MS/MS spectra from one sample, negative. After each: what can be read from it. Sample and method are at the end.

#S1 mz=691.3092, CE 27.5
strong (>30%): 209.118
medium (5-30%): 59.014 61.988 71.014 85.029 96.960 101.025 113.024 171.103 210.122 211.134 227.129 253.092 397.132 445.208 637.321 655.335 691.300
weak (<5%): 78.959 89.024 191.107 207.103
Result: Small ions: 113.024 C5H5O3-, 101.025 C4H5O3-, 85.029 C4H5O2-, 71.014 C3H3O2-, 59.014 C2H3O2-.

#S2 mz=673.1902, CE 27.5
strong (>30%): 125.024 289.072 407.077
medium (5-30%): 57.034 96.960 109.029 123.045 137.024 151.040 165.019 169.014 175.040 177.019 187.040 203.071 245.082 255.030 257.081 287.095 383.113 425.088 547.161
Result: Ion C36H33O13-, likely [M-H]- of C36H34O13; structure open. Confidence 0.81.
Fragment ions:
- m/z 57.034 C3H5O-
- m/z 109.029 C6H5O2-
- m/z 123.045 C7H7O2-
- m/z 125.024 C6H5O3-
- m/z 137.024 C7H5O3-
- m/z 151.040 C8H7O3-
- m/z 165.019 C8H5O4-
- m/z 169.014 C7H5O5-
- m/z 175.040 C10H7O3-
- m/z 177.019 C9H5O4-
- m/z 187.040 C11H7O3-
- m/z 203.071 C12H11O3-
- m/z 245.082 C14H13O4-
- m/z 257.081 C15H13O4-
- m/z 289.072 C15H13O6-
- m/z 383.113 C21H19O7-
- m/z 407.077 C22H15O8-
- m/z 425.088 C22H17O9-
- m/z 547.161 C30H27O10-

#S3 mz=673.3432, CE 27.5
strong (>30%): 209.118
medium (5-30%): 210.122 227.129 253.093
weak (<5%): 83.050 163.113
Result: Probably MGDG 24:4;O4, C33H54O14, as [M-H]-. Confidence 0.75.
Fragment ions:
- m/z 83.050 C5H7O-
- m/z 163.113 C11H15O-
- m/z 209.118 C12H17O3-
- m/z 227.129 C12H19O4-
- m/z 253.093 C9H17O8-

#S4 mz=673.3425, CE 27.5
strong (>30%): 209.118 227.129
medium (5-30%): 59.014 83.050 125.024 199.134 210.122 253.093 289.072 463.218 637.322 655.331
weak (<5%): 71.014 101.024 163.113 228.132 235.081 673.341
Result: Probably MGDG 24:4;O4, C33H54O14, as [M-H]-. Confidence 0.72.
Fragment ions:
- m/z 59.014 C2H3O2-
- m/z 71.014 C3H3O2-
- m/z 83.050 C5H7O-
- m/z 101.024 C4H5O3-
- m/z 125.024 C6H5O3-
- m/z 163.113 C11H15O-
- m/z 199.134 C11H19O3-
- m/z 209.118 C12H17O3-
- m/z 227.129 C12H19O4-
- m/z 253.093 C9H17O8-
- m/z 289.072 C15H13O6-
- m/z 463.218 C21H35O11-
- m/z 637.322 C33H49O12-
- m/z 673.341 C33H53O14- (precursor)

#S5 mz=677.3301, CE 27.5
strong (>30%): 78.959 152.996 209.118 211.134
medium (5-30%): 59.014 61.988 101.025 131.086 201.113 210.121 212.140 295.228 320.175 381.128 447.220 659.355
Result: Small ions: 101.025 C4H5O3-, 59.014 C2H3O2-.

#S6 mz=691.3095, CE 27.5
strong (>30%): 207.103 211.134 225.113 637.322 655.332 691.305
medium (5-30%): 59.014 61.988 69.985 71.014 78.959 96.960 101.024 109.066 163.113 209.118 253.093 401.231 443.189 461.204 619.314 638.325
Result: Small ions: 101.024 C4H5O3-, 71.014 C3H3O2-, 59.014 C2H3O2-.

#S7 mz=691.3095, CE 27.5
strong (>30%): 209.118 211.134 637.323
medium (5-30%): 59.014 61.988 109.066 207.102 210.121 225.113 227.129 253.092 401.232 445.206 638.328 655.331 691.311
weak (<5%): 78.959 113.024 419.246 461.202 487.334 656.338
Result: Small ions: 109.066 C7H9O-, 59.014 C2H3O2-.

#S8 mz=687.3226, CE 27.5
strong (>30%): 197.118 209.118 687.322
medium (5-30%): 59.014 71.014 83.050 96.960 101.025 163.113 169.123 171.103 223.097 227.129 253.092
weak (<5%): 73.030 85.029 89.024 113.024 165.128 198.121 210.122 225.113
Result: Ion C33H51O15-, likely [M-H]- of C33H52O15; structure open. Confidence 0.80.
Fragment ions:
- m/z 59.014 C2H3O2-
- m/z 71.014 C3H3O2-
- m/z 73.030 C3H5O2-
- m/z 83.050 C5H7O-
- m/z 85.029 C4H5O2-
- m/z 89.024 C3H5O3-
- m/z 101.025 C4H5O3-
- m/z 113.024 C5H5O3-
- m/z 163.113 C11H15O-
- m/z 169.123 C10H17O2-
- m/z 171.103 C9H15O3-
- m/z 197.118 C11H17O3-
- m/z 209.118 C12H17O3-
- m/z 223.097 C12H15O4-
- m/z 227.129 C12H19O4-
- m/z 687.322 C33H51O15- (precursor)

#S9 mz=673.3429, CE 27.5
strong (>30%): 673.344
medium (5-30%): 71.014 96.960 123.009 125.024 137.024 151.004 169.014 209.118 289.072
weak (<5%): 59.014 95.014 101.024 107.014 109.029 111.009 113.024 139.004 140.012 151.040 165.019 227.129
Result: Formula candidates: C33H53O14-, score 0.53. Under C33H53O14-: assigned ions: 289.072 C15H13O6-, 227.129 C12H19O4-, 209.118 C12H17O3-, 169.014 C7H5O5-, 165.019 C8H5O4-, 151.040 C8H7O3-, 137.024 C7H5O3-, 125.024 C6H5O3-, 113.024 C5H5O3-, 111.009 C5H3O3-, 109.029 C6H5O2-, 101.024 C4H5O3-, 95.014 C5H3O2-, 71.014 C3H3O2-, 59.014 C2H3O2-.

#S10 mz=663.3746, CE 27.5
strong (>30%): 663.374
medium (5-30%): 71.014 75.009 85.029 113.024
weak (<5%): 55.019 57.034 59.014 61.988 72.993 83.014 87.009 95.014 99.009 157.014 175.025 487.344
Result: Tentatively CC1(C)CCC2(C(=O)O)CCC3(C)C(=CCC4C5(C)CCC(OC6OC(C(=O)O)C(O)C(O)C6O)C(C)(CO)C5CCC43C)C2C1O or a related isomer (C36H56O11, [M-H]-). Confidence 0.51.
Fragment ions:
- m/z 55.019 C3H3O-
- m/z 57.034 C3H5O-
- m/z 59.014 C2H3O2-
- m/z 71.014 C3H3O2-
- m/z 72.993 C2HO3-
- m/z 75.009 C2H3O3-
- m/z 83.014 C4H3O2-
- m/z 85.029 C4H5O2-
- m/z 87.009 C3H3O3-
- m/z 95.014 C5H3O2-
- m/z 99.009 C4H3O3-
- m/z 113.024 C5H5O3-
- m/z 157.014 C6H5O5-
- m/z 663.374 C36H55O11- (precursor)

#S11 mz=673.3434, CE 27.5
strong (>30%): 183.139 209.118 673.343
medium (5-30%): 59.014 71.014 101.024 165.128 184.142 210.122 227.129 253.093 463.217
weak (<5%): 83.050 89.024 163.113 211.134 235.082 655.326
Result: A weak lead: MGDG 24:4;O4, C33H54O14, [M-H]-. Confidence 0.56.
Fragment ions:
- m/z 59.014 C2H3O2-
- m/z 71.014 C3H3O2-
- m/z 83.050 C5H7O-
- m/z 89.024 C3H5O3-
- m/z 101.024 C4H5O3-
- m/z 163.113 C11H15O-
- m/z 165.128 C11H17O-
- m/z 183.139 C11H19O2-
- m/z 209.118 C12H17O3-
- m/z 227.129 C12H19O4-
- m/z 235.082 C9H15O7-
- m/z 253.093 C9H17O8-
- m/z 673.343 C33H53O14- (precursor)

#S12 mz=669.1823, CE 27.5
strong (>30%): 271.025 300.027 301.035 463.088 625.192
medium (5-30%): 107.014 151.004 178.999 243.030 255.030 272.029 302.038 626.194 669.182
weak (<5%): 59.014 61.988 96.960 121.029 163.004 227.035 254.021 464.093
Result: Ion C33H33O15-, likely [M-H]- of C33H34O15; structure open. Confidence 0.78.
Fragment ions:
- m/z 121.029 C7H5O2-
- m/z 227.035 C13H7O4-
- m/z 243.030 C13H7O5-
- m/z 300.027 C15H8O7-•
- m/z 463.088 C21H19O12-
- m/z 625.192 C32H33O13-
- m/z 669.182 C33H33O15- (precursor)

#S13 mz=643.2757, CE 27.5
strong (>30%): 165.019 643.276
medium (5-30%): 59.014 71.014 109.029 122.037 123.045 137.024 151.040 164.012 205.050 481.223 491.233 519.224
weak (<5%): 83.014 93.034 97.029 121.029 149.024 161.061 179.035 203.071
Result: Ion C34H43O12-, likely [M-H]- of C34H44O12; structure open. Confidence 0.80.
Fragment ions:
- m/z 59.014 C2H3O2-
- m/z 71.014 C3H3O2-
- m/z 83.014 C4H3O2-
- m/z 93.034 C6H5O-
- m/z 97.029 C5H5O2-
- m/z 109.029 C6H5O2-
- m/z 121.029 C7H5O2-
- m/z 122.037 C7H6O2-•
- m/z 123.045 C7H7O2-
- m/z 137.024 C7H5O3-
- m/z 149.024 C8H5O3-
- m/z 151.040 C8H7O3-
- m/z 161.061 C10H9O2-
- m/z 165.019 C8H5O4-
- m/z 179.035 C9H7O4-
- m/z 203.071 C12H11O3-
- m/z 205.050 C11H9O4-
- m/z 481.223 C28H33O7-
- m/z 519.224 C27H35O10-
- m/z 643.276 C34H43O12- (precursor)

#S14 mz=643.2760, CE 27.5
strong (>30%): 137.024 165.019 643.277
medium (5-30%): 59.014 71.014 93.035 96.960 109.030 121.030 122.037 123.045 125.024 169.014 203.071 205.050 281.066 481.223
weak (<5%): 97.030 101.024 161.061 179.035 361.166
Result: Ion C34H43O12-, likely [M-H]- of C34H44O12; structure open. Confidence 0.79.
Fragment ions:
- m/z 59.014 C2H3O2-
- m/z 71.014 C3H3O2-
- m/z 93.035 C6H5O-
- m/z 97.030 C5H5O2-
- m/z 101.024 C4H5O3-
- m/z 109.030 C6H5O2-
- m/z 121.030 C7H5O2-
- m/z 122.037 C7H6O2-•
- m/z 123.045 C7H7O2-
- m/z 125.024 C6H5O3-
- m/z 137.024 C7H5O3-
- m/z 161.061 C10H9O2-
- m/z 165.019 C8H5O4-
- m/z 169.014 C7H5O5-
- m/z 179.035 C9H7O4-
- m/z 203.071 C12H11O3-
- m/z 205.050 C11H9O4-
- m/z 281.066 C13H13O7-
- m/z 361.166 C20H25O6-
- m/z 481.223 C28H33O7-
- m/z 643.277 C34H43O12- (precursor)

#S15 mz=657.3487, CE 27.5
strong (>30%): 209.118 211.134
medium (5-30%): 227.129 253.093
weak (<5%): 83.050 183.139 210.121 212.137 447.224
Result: Ion C33H53O13-, likely [M-H]- of C33H54O13; structure open. Confidence 0.73.
Fragment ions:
- m/z 83.050 C5H7O-
- m/z 183.139 C11H19O2-
- m/z 209.118 C12H17O3-
- m/z 211.134 C12H19O3-
- m/z 227.129 C12H19O4-
- m/z 253.093 C9H17O8-

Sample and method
Organism listed for the study: Camellia sinensis
Acquired on: Q Exactive
Project: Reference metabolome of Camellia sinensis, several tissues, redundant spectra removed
